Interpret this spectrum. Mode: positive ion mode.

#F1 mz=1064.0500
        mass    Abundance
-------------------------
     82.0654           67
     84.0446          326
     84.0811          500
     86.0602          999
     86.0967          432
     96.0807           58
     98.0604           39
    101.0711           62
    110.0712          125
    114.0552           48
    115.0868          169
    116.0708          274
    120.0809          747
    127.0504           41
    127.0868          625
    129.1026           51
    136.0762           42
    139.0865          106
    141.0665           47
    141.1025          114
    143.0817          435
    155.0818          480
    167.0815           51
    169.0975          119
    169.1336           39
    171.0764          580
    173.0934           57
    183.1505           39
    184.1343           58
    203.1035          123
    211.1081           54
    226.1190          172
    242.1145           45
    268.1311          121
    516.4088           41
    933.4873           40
By mass alone: 171.0764 C7H11N2O3+, 169.0975 C8H13N2O2+, 155.0818 C7H11N2O2+, 143.0817 C6H11N2O2+, 141.1025 C7H13N2O+, 129.1026 C6H13N2O+, 127.0868 C6H11N2O+, 120.0809 C8H10N+, 116.0708 C5H10NO2+, 115.0868 C5H11N2O+, 110.0712 C5H8N3+, 101.0711 C4H9N2O+, 96.0807 C6H10N+, 86.0967 C5H12N+, 86.0602 C4H8NO+, 84.0811 C5H10N+, 84.0446 C4H6NO+, 82.0654 C5H8N+. Eluted at 5.8 min.

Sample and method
Source given for the study: environmental samples
Acquired on: Q Exactive
Study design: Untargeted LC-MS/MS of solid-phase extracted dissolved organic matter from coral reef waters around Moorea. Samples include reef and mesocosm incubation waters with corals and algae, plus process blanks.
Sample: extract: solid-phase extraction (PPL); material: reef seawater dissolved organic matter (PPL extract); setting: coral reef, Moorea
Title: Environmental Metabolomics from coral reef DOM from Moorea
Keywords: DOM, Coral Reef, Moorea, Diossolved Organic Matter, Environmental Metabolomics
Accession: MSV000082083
